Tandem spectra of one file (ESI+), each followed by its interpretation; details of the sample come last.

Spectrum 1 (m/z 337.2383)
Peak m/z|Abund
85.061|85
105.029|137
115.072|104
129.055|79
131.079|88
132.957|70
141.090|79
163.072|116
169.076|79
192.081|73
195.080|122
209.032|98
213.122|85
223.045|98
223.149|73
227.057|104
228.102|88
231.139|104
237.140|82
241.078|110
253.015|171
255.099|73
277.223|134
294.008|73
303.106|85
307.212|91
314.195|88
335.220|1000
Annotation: Best ion formula, uncertain: C18H34NaO4+. Another ion of the same compound would help confirm this. Retention time: 230 s.

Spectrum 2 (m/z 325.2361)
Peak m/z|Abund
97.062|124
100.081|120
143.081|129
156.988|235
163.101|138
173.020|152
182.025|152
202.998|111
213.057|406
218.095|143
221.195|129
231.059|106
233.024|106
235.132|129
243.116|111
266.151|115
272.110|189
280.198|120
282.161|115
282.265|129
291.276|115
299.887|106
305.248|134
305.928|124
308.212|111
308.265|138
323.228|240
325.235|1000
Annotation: No confident formula. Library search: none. Retention time: 266 s.

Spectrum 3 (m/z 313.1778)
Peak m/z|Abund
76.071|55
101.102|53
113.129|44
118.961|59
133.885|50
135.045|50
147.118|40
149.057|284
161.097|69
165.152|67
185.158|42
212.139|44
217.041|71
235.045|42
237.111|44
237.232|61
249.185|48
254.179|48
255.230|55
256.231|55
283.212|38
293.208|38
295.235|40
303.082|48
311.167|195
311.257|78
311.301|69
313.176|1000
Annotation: The ion is C18H26NaO3+. Another ion of the same compound would help confirm this. Retention time: 312 s.

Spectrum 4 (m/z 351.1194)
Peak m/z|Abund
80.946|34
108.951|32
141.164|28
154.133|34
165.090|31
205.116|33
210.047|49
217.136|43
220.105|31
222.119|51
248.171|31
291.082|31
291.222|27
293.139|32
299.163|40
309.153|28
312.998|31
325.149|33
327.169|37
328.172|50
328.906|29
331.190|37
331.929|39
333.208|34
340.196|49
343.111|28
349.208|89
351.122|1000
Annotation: The ion is C19H20NaO5+. Another ion of the same compound would help confirm this. Retention time: 260 s.

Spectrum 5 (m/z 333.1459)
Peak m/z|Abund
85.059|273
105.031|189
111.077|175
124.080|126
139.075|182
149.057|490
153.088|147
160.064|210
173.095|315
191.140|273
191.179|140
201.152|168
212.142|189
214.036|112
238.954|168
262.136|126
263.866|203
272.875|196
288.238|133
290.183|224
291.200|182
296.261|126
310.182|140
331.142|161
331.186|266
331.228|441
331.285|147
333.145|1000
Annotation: The ion is C20H22NaO3+. Another ion of the same compound would help confirm this. Retention time: 271 s.

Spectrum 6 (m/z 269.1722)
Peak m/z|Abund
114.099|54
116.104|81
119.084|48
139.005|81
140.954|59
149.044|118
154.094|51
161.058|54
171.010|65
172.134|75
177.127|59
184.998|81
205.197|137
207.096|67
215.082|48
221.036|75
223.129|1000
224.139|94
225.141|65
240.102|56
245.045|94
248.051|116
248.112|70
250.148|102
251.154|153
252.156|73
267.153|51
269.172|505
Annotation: Precursor loses C2H6O to 223.129. No confident formula. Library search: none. Retention time: 227 s.

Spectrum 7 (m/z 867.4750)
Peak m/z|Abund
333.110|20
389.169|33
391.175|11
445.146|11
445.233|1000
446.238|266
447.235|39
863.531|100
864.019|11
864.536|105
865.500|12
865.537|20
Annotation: Best ion formula, uncertain: C40H78NaO14P2+. Estimated probability 0.73. Retention time: 297 s.

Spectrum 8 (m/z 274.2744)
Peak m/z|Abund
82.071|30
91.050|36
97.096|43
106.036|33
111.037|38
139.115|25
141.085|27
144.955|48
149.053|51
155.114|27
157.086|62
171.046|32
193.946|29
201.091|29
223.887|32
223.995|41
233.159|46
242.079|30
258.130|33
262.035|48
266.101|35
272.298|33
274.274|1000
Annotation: Best ion formula, uncertain: C16H36NO2+. This scan alone may not settle the call. Retention time: 229 s.

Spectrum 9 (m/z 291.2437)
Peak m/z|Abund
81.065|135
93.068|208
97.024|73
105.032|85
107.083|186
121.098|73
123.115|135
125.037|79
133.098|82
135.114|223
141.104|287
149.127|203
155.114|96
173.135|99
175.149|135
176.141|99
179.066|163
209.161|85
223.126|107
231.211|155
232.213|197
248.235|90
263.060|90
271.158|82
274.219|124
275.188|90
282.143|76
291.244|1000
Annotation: The ion is C18H31N2O+. This scan alone may not settle the call. Retention time: 258 s.

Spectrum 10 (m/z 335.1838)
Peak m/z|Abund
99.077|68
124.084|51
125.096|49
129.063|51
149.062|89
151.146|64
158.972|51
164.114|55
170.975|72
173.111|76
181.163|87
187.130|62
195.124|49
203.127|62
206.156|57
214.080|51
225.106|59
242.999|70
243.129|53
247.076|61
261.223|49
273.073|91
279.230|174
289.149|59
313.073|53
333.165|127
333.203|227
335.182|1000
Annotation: Best ion formula, uncertain: C19H27O5+. Another ion of the same compound would help confirm this. Retention time: 227 s.

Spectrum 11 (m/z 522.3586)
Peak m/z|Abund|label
95.047|98|
131.081|90|
147.119|92|
171.099|54|C9H15O3+
184.071|1000|C5H15NO4P+
201.155|68|
203.153|72|
292.193|58|
293.172|68|
305.211|68|
310.171|72|
320.144|80|
329.287|54|
330.171|68|
373.738|54|
379.097|58|
383.286|64|
429.187|58|
461.306|82|
464.283|56|
479.032|56|
486.307|62|
503.302|72|
505.356|64|
506.505|64|
519.327|305|
520.342|116|
522.356|365|C26H53NO7P+ precursor
Annotation: The ion is C26H53NO7P+. Likely class: Glycerophospholipids. This scan alone may not settle the call. Estimated probability 0.98. Retention time: 265 s.

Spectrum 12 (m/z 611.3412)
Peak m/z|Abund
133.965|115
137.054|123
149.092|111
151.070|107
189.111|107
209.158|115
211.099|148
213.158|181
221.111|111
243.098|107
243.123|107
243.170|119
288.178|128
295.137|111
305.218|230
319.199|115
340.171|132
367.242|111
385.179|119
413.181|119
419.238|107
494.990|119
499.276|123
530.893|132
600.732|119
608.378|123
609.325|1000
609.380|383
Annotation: No confident formula. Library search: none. Retention time: 233 s.

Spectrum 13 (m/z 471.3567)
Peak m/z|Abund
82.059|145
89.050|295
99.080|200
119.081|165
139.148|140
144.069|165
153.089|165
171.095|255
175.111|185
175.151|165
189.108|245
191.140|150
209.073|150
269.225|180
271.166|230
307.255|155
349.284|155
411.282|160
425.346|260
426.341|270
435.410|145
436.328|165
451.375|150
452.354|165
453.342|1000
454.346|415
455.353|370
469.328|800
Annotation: Precursor loses H2O to 453.342, CH2O2 to 425.346. Fragments with one fitting formula: 139.148 C10H19+. No confident formula. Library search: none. Retention time: 311 s.

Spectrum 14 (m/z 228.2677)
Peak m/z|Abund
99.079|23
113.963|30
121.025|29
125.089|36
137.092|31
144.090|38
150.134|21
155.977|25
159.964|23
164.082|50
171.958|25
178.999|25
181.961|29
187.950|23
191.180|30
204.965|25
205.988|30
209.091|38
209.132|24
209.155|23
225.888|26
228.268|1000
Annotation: Best ion formula, uncertain: C15H34N+. This scan alone may not settle the call. Retention time: 245 s.

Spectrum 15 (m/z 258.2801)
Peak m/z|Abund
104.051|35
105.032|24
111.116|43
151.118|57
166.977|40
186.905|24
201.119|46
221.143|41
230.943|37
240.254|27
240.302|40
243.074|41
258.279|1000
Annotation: Best ion formula, uncertain: C16H36NO+. This scan alone may not settle the call. Retention time: 271 s.

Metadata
Organism: Homo sapiens
Mass spectrometer: maXis
Study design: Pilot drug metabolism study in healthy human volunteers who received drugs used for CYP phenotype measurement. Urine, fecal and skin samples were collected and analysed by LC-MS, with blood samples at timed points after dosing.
Material: skin
Clinical group: healthy
Project: DrugMetabolism
Tags: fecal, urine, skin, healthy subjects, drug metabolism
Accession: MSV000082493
